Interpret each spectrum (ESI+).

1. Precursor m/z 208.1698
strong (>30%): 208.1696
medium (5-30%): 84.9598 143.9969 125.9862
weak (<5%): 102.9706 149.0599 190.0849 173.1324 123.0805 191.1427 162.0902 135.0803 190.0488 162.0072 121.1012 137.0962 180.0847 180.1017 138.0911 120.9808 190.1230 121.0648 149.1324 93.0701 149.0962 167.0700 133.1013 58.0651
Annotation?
Best ion formula, uncertain: C13H22NO+. The call may need more than this one scan. RT = 187 s

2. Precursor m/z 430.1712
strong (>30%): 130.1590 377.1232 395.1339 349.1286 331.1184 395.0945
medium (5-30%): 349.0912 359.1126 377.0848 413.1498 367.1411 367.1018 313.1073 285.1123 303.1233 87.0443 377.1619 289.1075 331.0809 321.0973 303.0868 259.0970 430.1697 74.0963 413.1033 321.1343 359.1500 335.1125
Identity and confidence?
Mass differences fit H2O + NH3 to 395.1339. Small ions: 130.1590 C8H20N+, 87.0443 C4H7O2+, 74.0963 C4H12N+. Formula candidates: C19H28NO10+ (score 0.35, explains 82%). RT = 193 s

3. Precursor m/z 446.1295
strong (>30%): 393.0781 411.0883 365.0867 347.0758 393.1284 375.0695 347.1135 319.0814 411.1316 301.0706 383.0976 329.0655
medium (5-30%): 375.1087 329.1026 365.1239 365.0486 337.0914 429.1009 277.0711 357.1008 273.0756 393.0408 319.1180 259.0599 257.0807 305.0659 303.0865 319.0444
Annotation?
Best ion formula, uncertain: C18H24NO12+. (p = 0.64). RT = 163 s.
Peak formulas, by exact mass: 429.1009 C18H21O12+ loss of NH3 | 393.1284 C15H23NO11+• | 383.0976 C17H19O10+ loss of CH5NO2 | 375.0695 C18H15O9+ loss of H9NO3 | 365.0867 C17H17O9+ loss of CH7NO3 | 365.0486 C16H13O10+ loss of C2H11NO2 | 357.1008 C12H21O12+ loss of C6H3N | 347.0758 C17H15O8+ loss of CH9NO4 | 337.0914 C16H17O8+ | 329.0655 C17H13O7+ | 319.1180 C17H19O6+ | 319.0814 C16H15O7+ | 319.0444 C15H11O8+ | 305.0659 C15H13O7+ | 303.0865 C16H15O6+ | 301.0706 C16H13O6+ | 277.0711 C14H13O6+ | 273.0756 C15H13O5+ | 257.0807 C15H13O4+

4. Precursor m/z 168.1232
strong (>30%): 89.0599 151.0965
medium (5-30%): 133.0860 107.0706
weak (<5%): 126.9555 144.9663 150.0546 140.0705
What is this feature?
Likely Triethylene glycol, OCCOCCOCCO (C6H14O4, [M+NH4]+). Class: Organooxygen compounds. (p = 0.81). RT = 82 s.
Peak formulas, by exact mass: 151.0965 C6H15O4+ loss of NH3 | 133.0860 C6H13O3+ loss of H2O + NH3 | 107.0706 C4H11O3+ loss of C2H7NO | 89.0599 C4H9O2+ loss of C2H9NO2
Candidates for C6H14O4 [M+NH4]+, with the chance of each: Triethylene glycol, OCCOCCOCCO 81% | none of these 19%

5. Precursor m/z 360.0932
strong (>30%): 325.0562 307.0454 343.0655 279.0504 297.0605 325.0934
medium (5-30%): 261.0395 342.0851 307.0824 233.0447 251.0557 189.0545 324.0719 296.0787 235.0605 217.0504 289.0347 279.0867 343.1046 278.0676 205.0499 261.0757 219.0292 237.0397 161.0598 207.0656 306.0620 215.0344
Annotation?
Ion C14H18NO10+, likely [M+NH4]+ of C14H14O10; structure open. (p = 0.85). RT = 75 s.
Peak formulas, by exact mass: 343.0655 C14H15O10+ loss of NH3 | 325.0562 C14H13O9+ loss of H2O + NH3 | 324.0719 C14H14NO8+ loss of 2 H2O | 307.0454 C14H11O8+ loss of 2 H2O + NH3 | 306.0620 C14H12NO7+ loss of 3 H2O | 297.0605 C13H13O8+ loss of CH5NO2 | 296.0787 C13H14NO7+ loss of CH2O2 + H2O | 289.0347 C14H9O7+ loss of H9NO3 | 279.0504 C13H11O7+ loss of CH7NO3 | 278.0676 C13H12NO6+ loss of CH6O4 | 261.0395 C13H9O6+ loss of CH9NO4 | 251.0557 C12H11O6+ | 237.0397 C11H9O6+ | 235.0605 C12H11O5+ | 233.0447 C12H9O5+ | 219.0292 C11H7O5+ | 217.0504 C12H9O4+ | 215.0344 C12H7O4+ | 207.0656 C11H11O4+ | 205.0499 C11H9O4+ | 189.0545 C11H9O3+ | 161.0598 C10H9O2+

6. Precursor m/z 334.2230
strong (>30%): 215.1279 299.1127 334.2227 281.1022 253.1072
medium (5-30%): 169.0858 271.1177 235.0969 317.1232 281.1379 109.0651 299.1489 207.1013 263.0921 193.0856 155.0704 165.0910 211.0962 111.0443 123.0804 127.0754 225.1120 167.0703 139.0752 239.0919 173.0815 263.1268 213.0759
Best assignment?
Best ion formula, uncertain: C16H32NO6+. This scan alone may not settle the call. Some main peaks are unassigned, so the spectrum may be mixed. RT = 200 s

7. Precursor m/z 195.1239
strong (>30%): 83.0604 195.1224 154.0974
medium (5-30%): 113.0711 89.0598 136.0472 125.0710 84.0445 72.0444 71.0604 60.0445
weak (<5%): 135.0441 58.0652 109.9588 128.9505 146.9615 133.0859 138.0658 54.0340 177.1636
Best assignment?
Small ions: 113.0711 C5H9N2O+, 89.0598 C4H9O2+, 84.0445 C4H6NO+, 83.0604 C4H7N2+, 72.0444 C3H6NO+, 71.0604 C3H7N2+, 60.0445 C2H6NO+. Formula candidates: C9H15N4O+ (score 0.28, explains 70%). RT = 59 s

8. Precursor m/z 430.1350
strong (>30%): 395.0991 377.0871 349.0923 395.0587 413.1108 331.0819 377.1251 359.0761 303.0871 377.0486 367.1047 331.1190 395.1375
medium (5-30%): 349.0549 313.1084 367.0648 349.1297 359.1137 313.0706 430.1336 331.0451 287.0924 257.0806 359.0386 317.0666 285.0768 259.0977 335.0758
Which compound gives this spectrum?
Ion C18H24NO11+, likely [M+NH4]+ of C18H20O11; structure open. (p = 0.89). RT = 161 s.
Peak formulas, by exact mass: 430.1336 C18H24NO11+ (precursor) | 413.1108 C18H21O11+ loss of NH3 | 395.0991 C18H19O10+ loss of H2O + NH3 | 377.0871 C18H17O9+ loss of 2 H2O + NH3 | 367.1047 C17H19O9+ loss of CH5NO2 | 367.0648 C16H15O10+ loss of C2H9NO | 359.0761 C18H15O8+ loss of H9NO3 | 349.0923 C17H17O8+ loss of CH7NO3 | 349.0549 C16H13O9+ loss of C2H11NO2 | 335.0758 C16H15O8+ loss of C2H9NO3 | 331.0819 C17H15O7+ loss of CH9NO4 | 331.0451 C16H11O8+ loss of C2H13NO3 | 317.0666 C16H13O7+ | 313.0706 C17H13O6+ | 303.0871 C16H15O6+ | 287.0924 C16H15O5+ | 285.0768 C16H13O5+ | 259.0977 C15H15O4+ | 257.0806 C15H13O4+

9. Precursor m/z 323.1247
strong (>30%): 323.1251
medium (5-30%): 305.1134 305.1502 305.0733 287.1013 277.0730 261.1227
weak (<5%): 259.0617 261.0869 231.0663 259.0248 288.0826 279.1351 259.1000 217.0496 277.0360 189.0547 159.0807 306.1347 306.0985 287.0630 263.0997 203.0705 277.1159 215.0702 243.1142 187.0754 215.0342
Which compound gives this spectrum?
Best ion formula, uncertain: C15H19N2O6+. (p = 0.57). RT = 151 s.
Peak formulas, by exact mass: 323.1251 C15H19N2O6+ (precursor) | 306.0985 C15H16NO6+ loss of NH3 | 305.1134 C15H17N2O5+ loss of H2O | 287.1013 C15H15N2O4+ loss of 2 H2O | 279.1351 C14H19N2O4+ loss of CO2 | 261.1227 C14H17N2O3+ loss of CH2O3 | 261.0869 C13H13N2O4+ loss of C2H6O2 | 259.0617 C14H11O5+ loss of CH8N2O | 243.1142 C14H15N2O2+ loss of CH4O4 | 231.0663 C13H11O4+ loss of C2H8N2O2 | 217.0496 C12H9O4+ | 215.0702 C13H11O3+ | 215.0342 C12H7O4+ | 203.0705 C12H11O3+ | 189.0547 C11H9O3+ | 187.0754 C12H11O2+ | 159.0807 C11H11O+

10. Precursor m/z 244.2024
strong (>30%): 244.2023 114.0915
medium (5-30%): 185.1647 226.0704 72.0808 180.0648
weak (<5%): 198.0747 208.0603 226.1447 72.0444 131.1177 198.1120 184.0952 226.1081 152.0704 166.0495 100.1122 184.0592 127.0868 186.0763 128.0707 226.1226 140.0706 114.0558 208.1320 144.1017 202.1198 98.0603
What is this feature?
Small ions: 100.1122 C6H14N+, 72.0808 C4H10N+, 72.0444 C3H6NO+. Formula candidates: C12H26N3O2+ (score 0.29, explains 47%). RT = 72 s

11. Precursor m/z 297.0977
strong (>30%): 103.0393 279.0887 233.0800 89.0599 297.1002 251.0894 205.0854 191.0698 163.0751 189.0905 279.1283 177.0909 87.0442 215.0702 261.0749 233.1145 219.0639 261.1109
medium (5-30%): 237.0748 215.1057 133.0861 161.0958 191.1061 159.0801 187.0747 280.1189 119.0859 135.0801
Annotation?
Mass differences fit 2 H2O to 261.0749, CH2O2 + H2O to 233.0800. Small ions: 119.0859 C9H11+, 103.0393 C4H7O3+, 89.0599 C4H9O2+, 87.0442 C4H7O2+. RT = 174 s

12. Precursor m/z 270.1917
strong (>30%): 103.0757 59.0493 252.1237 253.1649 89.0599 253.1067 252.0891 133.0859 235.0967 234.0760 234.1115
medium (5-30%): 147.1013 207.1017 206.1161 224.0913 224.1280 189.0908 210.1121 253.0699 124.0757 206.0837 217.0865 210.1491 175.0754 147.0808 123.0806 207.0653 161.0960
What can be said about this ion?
[M+NH4]+ of C11H24O6; best candidate, uncertain: 2,5,8,11,14-Pentaoxahexadecan-16-ol, COCCOCCOCCOCCOCCO. RT = 190 s

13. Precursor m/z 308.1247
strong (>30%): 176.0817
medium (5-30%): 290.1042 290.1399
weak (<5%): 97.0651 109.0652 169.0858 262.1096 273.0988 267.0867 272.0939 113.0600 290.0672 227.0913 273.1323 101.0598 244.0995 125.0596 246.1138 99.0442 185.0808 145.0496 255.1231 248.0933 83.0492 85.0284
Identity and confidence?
Mass differences fit C5H8O4 to 176.0817. Formula candidates: C14H18N3O5+ (score 0.33, explains 65%). RT = 199 s

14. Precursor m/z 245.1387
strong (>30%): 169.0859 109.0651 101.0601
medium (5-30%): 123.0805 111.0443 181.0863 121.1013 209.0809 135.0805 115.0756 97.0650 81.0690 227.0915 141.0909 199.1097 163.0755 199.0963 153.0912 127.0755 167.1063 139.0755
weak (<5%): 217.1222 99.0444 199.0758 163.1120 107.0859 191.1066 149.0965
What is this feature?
Formula candidates: C12H21O5+ (score 0.65, explains 89%). The first would be C12H20O5 as [M+H]+. Under C12H21O5+: assigned ions: 199.0963 C10H15O4+, 191.1066 C12H15O2+, 181.0863 C10H13O3+, 169.0859 C9H13O3+, 167.1063 C10H15O2+, 163.1120 C11H15O+, 163.0755 C10H11O2+, 153.0912 C9H13O2+, 149.0965 C10H13O+, 141.0909 C8H13O2+, 139.0755 C8H11O2+, 135.0805 C9H11O+, 127.0755 C7H11O2+, 123.0805 C8H11O+, 121.1013 C9H13+, 115.0756 C6H11O2+, 111.0443 C6H7O2+, 109.0651 C7H9O+, 107.0859 C8H11+, 101.0601 C5H9O2+, 99.0444 C5H7O2+, 97.0650 C6H9O+, 81.0690 C6H9+. RT = 208 s

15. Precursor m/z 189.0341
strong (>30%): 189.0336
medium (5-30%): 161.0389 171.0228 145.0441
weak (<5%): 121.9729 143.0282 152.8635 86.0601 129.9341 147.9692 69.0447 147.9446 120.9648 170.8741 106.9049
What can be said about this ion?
Mass differences fit H2O to 171.0228, CO to 161.0389, CO2 to 145.0441. Formula candidates: C6H9N2O3S+ (score 0.71, explains 65%). The first would be C6H8N2O3S as [M+H]+. Under C6H9N2O3S+: main product ions: 171.0228 C6H7N2O2S+, 161.0389 C5H9N2O2S+, 145.0441 C5H9N2OS+, 143.0282 C5H7N2OS+, 86.0601 C4H8NO+. RT = 51 s

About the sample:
Species named by the depositors: Cyanobacteria
MS platform: Q Exactive
Preparation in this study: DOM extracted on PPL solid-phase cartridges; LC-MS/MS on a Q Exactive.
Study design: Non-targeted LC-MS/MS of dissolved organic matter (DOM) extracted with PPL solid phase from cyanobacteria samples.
Material: dissolved organic matter PPL extract
Extract: PPL solid phase extraction
Title: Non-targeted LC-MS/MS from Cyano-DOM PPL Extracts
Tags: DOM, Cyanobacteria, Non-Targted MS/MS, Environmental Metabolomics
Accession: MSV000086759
